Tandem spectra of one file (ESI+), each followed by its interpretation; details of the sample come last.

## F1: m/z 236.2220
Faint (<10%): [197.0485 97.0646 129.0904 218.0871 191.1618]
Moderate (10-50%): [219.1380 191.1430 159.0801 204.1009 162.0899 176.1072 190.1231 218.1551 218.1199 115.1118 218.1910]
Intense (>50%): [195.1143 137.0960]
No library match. No formula scored well. Retention 6.9 min.

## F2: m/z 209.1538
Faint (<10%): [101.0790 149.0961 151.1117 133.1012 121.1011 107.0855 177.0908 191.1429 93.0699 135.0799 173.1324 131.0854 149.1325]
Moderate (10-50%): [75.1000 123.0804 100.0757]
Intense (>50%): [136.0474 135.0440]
Likely formula C13H20O2 ([M+H]+, ion C13H21O2+). Some main peaks are unassigned, so the spectrum may be mixed. Retention 7.3 min.

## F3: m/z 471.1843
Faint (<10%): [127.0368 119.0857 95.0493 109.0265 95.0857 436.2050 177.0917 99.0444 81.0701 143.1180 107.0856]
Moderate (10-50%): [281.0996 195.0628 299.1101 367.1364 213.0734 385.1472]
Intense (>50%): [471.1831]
Likely CC(O)CC(=O)OC(C)CC(=O)OC(C)CC(=O)OC(C)CC(=O)OC(C)CC(=O)O (C20H32O11, [M+Na]+). Likely class: Carboxylic acids and derivatives. Confidence 0.78. Retention 7.2 min.
Ranked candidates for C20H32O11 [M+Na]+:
  CC(O)CC(=O)OC(C)CC(=O)OC(C)CC(=O)OC(C)CC(=O)OC(C)CC(=O)O: 0.78
  something else: 0.22
Assigned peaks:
  471.1831 precursor
  385.1472 C16H26NaO9+
  367.1364 C16H24NaO8+
  299.1101 C12H20NaO7+
  281.0996 C12H18NaO6+
  213.0734 C8H14NaO5+
  195.0628 C8H12NaO4+

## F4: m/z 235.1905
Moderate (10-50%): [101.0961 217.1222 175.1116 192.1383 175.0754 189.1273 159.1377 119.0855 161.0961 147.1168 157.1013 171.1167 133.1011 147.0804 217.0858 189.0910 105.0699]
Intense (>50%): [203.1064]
Likely formula C12H26O4 ([M+H]+, ion C12H27O4+). Retention 6.9 min.

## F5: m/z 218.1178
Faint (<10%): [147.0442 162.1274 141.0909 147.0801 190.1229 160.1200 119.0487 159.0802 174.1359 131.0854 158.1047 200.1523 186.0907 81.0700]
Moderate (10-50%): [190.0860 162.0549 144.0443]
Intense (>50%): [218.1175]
Likely formula C13H15NO2 ([M+H]+, ion C13H16NO2+). Confidence 0.87. Retention 7.4 min.
Ranked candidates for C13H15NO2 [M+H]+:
  2,4-diethoxyquinoline, CCOc1cc(OCC)c2ccccc2n1: 0.22
  something else: 0.78
Assigned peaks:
  218.1175 precursor
  190.1229 C12H16NO+
  190.0860 C11H12NO2+
  162.1274 C11H16N+
  162.0549 C9H8NO2+
  147.0801 C10H11O+
  147.0442 C9H7O2+
  144.0443 C9H6NO+
  141.0909 C8H13O2+

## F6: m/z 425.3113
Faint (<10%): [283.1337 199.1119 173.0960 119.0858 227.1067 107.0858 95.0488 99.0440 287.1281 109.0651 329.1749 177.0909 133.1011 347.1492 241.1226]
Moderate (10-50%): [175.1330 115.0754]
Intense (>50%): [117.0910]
[M+H]+ of C21H44O8; probably PPG (7), CC(O)COC(C)COC(C)COC(C)COC(C)COC(C)COC(C)CO or a near isomer. Likely class: Organooxygen compounds. Confidence 0.75. Retention 7.1 min.
Ranked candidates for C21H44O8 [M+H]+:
  PPG (7), CC(O)COC(C)COC(C)COC(C)COC(C)COC(C)COC(C)CO: 0.27
  CC(O)COCC(C)OCC(C)OCC(C)OCC(C)OCC(C)OCC(C)O: 0.05
  OCCCOCCCOCCCOCCCOCCCOCCCOCCCO: 0.04
  something else: 0.64
Assigned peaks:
  199.1119 C14H15O+
  177.0909 C11H13O2+
  175.1330 C9H19O3+
  173.0960 C12H13O+
  133.1011 C10H13+
  119.0858 C9H11+
  117.0910 C6H13O2+
  115.0754 C6H11O2+
  109.0651 C7H9O+
  107.0858 C8H11+
  99.0440 C5H7O2+
  95.0488 C6H7O+

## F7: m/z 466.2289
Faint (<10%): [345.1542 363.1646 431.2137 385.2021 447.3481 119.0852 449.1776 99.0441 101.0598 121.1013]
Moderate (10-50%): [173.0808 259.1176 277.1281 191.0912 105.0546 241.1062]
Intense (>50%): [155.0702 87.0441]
Likely CC(O)CC(=O)OC(C)CC(=O)OC(C)CC(=O)OC(C)CC(=O)OC(C)CC(=O)O (C20H32O11, [M+NH4]+). Likely class: Carboxylic acids and derivatives. Confidence 0.72. Retention 7.3 min.
Ranked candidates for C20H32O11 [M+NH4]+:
  CC(O)CC(=O)OC(C)CC(=O)OC(C)CC(=O)OC(C)CC(=O)OC(C)CC(=O)O: 0.72
  something else: 0.28
Assigned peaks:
  363.1646 C16H27O9+
  345.1542 C16H25O8+
  277.1281 C12H21O7+
  259.1176 C12H19O6+
  241.1062 C12H17O5+
  191.0912 C8H15O5+
  173.0808 C8H13O4+
  155.0702 C8H11O3+
  105.0546 C4H9O3+
  87.0441 C4H7O2+

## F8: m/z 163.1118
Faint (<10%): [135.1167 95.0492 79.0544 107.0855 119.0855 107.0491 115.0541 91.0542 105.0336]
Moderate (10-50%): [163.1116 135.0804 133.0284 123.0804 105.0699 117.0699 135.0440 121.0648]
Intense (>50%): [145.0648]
Ion formula C11H15O+; adduct and structure open. Retention 7.3 min.

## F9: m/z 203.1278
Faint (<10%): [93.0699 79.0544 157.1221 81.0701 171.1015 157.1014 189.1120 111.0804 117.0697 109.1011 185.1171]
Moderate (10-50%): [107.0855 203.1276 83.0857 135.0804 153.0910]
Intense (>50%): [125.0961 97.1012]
[M+H]+ of C10H18O4; a weak lead is COC(=O)CCCCCCCC(=O)O or something close to it. Confidence 0.52. Retention 7.1 min.
Ranked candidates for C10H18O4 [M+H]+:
  COC(=O)CCCCCCCC(=O)O: 0.48
  Sebacic acid, O=C(O)CCCCCCCCC(=O)O: 0.09
  something else: 0.43
Assigned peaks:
  203.1276 precursor
  157.1221 C9H17O2+
  153.0910 C9H13O2+
  135.0804 C9H11O+
  125.0961 C8H13O+
  107.0855 C8H11+
  97.1012 C7H13+
  93.0699 C7H9+
  83.0857 C6H11+
  81.0701 C6H9+
  79.0544 C6H7+

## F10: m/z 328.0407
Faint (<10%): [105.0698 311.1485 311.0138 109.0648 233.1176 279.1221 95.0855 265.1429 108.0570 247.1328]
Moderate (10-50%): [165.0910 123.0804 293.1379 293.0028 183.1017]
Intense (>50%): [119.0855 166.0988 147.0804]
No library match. Tentative formulas, best first: C14H15ClNO4S+ 0.43. Losses from the precursor: H2O + NH3 to 293.0028. Low-mass fragments fit 123.0804 C8H11O+, 119.0855 C9H11+, 109.0648 C7H9O+, 105.0698 C8H9+. Retention 6.8 min.

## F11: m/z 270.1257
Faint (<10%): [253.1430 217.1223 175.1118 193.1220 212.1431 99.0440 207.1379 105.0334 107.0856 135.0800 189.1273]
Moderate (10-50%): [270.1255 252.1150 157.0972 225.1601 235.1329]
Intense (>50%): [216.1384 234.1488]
Likely formula C14H20ClNO2 ([M+H]+, ion C14H21ClNO2+). Confidence 0.84. Retention 6.8 min.
Assigned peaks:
  270.1255 precursor
  252.1150 C14H19ClNO+
  234.1488 C14H20NO2+
  216.1384 C14H18NO+
  207.1379 C13H19O2+
  193.1220 C12H17O2+
  175.1118 C12H15O+
  135.0800 C9H11O+
  107.0856 C8H11+
  105.0334 C7H5O+
  99.0440 C5H7O2+

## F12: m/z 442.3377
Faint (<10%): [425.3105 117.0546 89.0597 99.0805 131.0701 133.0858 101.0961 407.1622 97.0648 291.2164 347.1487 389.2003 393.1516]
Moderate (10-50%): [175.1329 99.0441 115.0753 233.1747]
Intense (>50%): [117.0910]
Likely PPG (7), CC(O)COC(C)COC(C)COC(C)COC(C)COC(C)COC(C)CO (C21H44O8, [M+NH4]+). Likely class: Organooxygen compounds. Confidence 0.72. Retention 7.1 min.
Ranked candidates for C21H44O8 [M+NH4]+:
  PPG (7), CC(O)COC(C)COC(C)COC(C)COC(C)COC(C)COC(C)CO: 0.72
  CC(O)COCC(C)OCC(C)OCC(C)OCC(C)OCC(C)OCC(C)O: 0.04
  something else: 0.24
Assigned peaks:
  425.3105 C21H45O8+
  233.1747 C12H25O4+
  175.1329 C9H19O3+
  133.0858 C6H13O3+
  131.0701 C6H11O3+
  117.0910 C6H13O2+
  117.0546 C5H9O3+
  115.0753 C6H11O2+
  101.0961 C6H13O+
  99.0805 C6H11O+
  99.0441 C5H7O2+
  89.0597 C4H9O2+ from *COC(C)CO

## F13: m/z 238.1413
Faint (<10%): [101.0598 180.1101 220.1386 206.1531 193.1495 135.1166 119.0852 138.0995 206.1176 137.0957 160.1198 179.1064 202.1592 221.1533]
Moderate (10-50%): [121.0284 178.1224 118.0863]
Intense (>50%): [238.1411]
Ion formula C11H21NNaO3+; adduct and structure open. Likely class: Carboxylic acids and derivatives. This ion alone may not settle the call. Confidence 0.98. Retention 7.0 min.
Assigned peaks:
  238.1411 precursor
  179.1064 C11H15O2+
  178.1224 C11H16NO+
  137.0957 C9H13O+
  135.1166 C10H15+
  119.0852 C9H11+
  118.0863 C5H12NO2+
  101.0598 C5H9O2+

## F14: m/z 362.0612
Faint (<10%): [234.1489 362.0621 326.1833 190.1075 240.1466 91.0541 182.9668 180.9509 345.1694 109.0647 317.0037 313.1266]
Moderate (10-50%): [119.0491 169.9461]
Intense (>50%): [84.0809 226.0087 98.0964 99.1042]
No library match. Tentative formulas, best first: C11H18NNaO9P+ 0.54; C18H17ClNO3S+ 0.12. If right, neutral C11H18NO9P, [M+Na]+. If C11H18NNaO9P+: fragment formulas: 226.0087 C3H10NNaO7P+, 119.0491 C8H7O+, 98.0964 C6H12N+, 84.0809 C5H10N+. Retention 7.0 min.

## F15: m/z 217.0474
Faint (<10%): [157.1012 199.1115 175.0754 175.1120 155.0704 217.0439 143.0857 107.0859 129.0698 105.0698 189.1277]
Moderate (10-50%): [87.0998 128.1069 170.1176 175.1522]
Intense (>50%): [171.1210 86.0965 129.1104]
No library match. No formula scored well. Retention 7.0 min.

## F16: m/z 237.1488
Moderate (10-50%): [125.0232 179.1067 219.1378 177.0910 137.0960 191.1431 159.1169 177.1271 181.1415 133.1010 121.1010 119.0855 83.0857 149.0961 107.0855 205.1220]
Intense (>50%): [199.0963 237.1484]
Ion formula C14H21O3+; adduct and structure open. Confidence 1.00. Retention 7.3 min.
Assigned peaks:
  237.1484 precursor
  219.1378 C14H19O2+
  205.1220 C13H17O2+
  191.1431 C13H19O+
  179.1067 C11H15O2+
  177.1271 C12H17O+
  177.0910 C11H13O2+
  159.1169 C12H15+
  149.0961 C10H13O+
  137.0960 C9H13O+
  133.1010 C10H13+
  125.0232 C6H5O3+
  121.1010 C9H13+
  119.0855 C9H11+
  107.0855 C8H11+
  83.0857 C6H11+

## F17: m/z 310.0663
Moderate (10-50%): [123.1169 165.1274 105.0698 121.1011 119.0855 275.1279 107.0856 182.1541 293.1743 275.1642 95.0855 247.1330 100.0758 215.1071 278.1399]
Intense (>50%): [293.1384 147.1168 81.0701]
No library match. No formula scored well. Low-mass fragments fit 107.0856 C8H11+, 105.0698 C8H9+, 100.0758 C5H10NO+, 95.0855 C7H11+, 81.0701 C6H9+. Retention 7.2 min.

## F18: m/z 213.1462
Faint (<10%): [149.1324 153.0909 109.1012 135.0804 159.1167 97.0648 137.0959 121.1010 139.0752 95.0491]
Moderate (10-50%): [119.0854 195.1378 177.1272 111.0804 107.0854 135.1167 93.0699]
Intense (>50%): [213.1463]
Best ion formula, uncertain: C10H22NaO3+. This ion alone may not settle the call. Retention 7.1 min.

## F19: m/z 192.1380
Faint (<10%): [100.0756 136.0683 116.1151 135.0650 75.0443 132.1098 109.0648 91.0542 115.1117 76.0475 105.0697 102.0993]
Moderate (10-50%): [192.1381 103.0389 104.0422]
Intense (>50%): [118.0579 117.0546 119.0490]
Ion formula C12H18NO+; adduct and structure open. Some main peaks are unassigned, so the spectrum may be mixed. Retention 6.9 min.

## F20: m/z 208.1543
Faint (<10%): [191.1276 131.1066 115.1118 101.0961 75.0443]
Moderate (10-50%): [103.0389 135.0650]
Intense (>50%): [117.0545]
Likely formula C9H18O4 ([M+NH4]+, ion C9H22NO4+). Some main peaks are unassigned, so the spectrum may be mixed. Retention 7.0 min.

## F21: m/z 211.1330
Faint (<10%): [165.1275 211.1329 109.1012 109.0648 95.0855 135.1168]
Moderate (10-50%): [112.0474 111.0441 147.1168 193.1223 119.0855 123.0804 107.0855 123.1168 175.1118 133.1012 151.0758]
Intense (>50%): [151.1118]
Likely formula C12H18O3 ([M+H]+, ion C12H19O3+). Confidence 0.85. Retention 7.1 min.
Ranked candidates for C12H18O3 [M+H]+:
  Jasmonic acid, CCC=CCC1C(=O)CCC1CC(=O)O: 0.21
  CCCc1oc(CCC(=O)O)c(C)c1C (in silico): 0.09
  something else: 0.70
Assigned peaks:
  211.1329 precursor
  193.1223 C12H17O2+
  175.1118 C12H15O+
  165.1275 C11H17O+
  151.1118 C10H15O+
  151.0758 C9H11O2+
  147.1168 C11H15+
  135.1168 C10H15+
  133.1012 C10H13+
  123.1168 C9H15+
  123.0804 C8H11O+
  119.0855 C9H11+
  111.0441 C6H7O2+
  109.1012 C8H13+
  109.0648 C7H9O+
  107.0855 C8H11+
  95.0855 C7H11+

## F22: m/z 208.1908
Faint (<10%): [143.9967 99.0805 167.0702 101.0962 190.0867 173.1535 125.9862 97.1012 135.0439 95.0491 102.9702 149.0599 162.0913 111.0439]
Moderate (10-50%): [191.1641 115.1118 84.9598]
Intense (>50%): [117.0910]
Likely formula C10H22O3 ([M+NH4]+, ion C10H26NO3+). Some main peaks are unassigned, so the spectrum may be mixed. Retention 6.8 min.

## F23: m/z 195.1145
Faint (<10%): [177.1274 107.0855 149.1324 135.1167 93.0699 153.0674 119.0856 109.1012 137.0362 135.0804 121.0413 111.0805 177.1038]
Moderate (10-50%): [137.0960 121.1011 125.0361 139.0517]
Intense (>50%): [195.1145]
Ion formula C8H20O3P+; adduct and structure open. Retention 6.8 min.

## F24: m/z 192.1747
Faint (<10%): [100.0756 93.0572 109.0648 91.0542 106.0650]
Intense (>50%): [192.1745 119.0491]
Best ion formula, uncertain: C13H22N+. Retention 7.2 min.

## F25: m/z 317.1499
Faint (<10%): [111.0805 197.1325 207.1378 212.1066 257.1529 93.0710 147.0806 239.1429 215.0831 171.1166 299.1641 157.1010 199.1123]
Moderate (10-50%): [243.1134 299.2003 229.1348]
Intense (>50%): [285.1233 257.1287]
Likely formula C17H20N2O4 ([M+H]+, ion C17H21N2O4+). Confidence 0.82. Retention 7.0 min.
Assigned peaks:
  285.1233 C16H17N2O3+
  257.1287 C15H17N2O2+
  243.1134 C14H15N2O2+
  212.1066 C14H14NO+
  207.1378 C13H19O2+
  197.1325 C15H17+
  171.1166 C13H15+
  147.0806 C10H11O+
  111.0805 C7H11O+

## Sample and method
Source given for the study: environmental samples
Instrument: Q Exactive
Preparation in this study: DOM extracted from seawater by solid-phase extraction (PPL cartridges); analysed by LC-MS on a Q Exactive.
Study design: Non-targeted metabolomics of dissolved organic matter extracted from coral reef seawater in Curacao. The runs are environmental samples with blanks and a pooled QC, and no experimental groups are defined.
Method: Q Exactive LC-MS
Setting: coral reef
Extract: solid-phase extraction (PPL)
Material: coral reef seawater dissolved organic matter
Dataset: DOM - Curacao Coral Reef
